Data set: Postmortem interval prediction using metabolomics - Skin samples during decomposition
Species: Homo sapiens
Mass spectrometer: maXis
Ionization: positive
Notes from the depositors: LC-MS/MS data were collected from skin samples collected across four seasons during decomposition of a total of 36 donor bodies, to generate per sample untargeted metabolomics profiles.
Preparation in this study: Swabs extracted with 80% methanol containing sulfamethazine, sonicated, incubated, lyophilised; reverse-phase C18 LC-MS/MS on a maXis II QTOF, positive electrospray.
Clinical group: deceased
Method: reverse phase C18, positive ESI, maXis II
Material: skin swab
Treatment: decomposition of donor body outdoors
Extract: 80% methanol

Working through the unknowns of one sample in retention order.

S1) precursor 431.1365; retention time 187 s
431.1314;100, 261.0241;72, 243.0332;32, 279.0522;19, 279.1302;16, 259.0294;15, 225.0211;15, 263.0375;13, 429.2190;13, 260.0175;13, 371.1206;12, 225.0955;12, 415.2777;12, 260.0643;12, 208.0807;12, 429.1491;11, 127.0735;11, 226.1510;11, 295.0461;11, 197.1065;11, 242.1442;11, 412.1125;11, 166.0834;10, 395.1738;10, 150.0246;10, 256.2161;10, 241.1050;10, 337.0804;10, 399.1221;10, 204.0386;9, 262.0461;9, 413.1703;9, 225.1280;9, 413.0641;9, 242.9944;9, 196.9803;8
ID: Tentative formulas, best first: C20H23N4O5S+, score 0.15.

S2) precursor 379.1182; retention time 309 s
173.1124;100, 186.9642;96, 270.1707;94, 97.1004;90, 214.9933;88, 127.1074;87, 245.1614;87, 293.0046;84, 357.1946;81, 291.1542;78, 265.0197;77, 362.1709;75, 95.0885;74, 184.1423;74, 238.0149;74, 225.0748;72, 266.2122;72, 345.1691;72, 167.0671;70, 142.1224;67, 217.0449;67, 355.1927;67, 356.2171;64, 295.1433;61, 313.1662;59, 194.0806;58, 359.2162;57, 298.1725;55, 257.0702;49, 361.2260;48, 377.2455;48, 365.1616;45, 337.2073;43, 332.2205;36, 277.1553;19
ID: Ion formula probably C20H20NaO6+. This ion alone may not settle the call. Much of the strong signal is not assigned to this ion.

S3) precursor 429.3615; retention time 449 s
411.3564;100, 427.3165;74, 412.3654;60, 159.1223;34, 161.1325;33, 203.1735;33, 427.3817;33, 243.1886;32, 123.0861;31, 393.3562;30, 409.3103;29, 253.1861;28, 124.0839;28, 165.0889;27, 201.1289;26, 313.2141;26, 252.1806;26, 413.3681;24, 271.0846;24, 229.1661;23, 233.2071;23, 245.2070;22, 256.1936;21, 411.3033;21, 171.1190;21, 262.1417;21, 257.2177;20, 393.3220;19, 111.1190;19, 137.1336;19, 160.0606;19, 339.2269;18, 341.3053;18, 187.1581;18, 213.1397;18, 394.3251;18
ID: Neutral losses: H2O + NH3 to 394.3251. Fragments with one fitting formula: 137.1336 C10H17+.

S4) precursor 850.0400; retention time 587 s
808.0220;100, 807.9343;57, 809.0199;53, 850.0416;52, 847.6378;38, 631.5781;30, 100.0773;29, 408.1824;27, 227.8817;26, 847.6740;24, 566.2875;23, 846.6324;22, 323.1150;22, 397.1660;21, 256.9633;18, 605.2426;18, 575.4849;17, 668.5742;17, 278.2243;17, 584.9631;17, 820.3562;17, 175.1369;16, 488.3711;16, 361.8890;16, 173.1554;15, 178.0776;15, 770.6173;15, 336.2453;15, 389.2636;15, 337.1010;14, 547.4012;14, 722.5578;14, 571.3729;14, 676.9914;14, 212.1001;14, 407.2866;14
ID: Fragments with one fitting formula: 173.1554 C10H21O2+, 100.0773 C5H10NO+.
